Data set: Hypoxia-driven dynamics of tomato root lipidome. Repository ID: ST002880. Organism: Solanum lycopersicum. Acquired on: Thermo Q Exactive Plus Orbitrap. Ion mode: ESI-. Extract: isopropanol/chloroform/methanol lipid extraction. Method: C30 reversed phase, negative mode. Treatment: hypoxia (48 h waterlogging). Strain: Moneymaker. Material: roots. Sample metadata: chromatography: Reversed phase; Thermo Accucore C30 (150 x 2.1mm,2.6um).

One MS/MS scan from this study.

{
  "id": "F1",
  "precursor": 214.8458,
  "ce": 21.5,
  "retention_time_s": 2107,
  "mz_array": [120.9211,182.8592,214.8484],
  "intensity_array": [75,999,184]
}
Reads as inorganic or metal-containing ion. This scan alone may not settle the call. Estimated probability 0.78. The spectrum may be mixed.
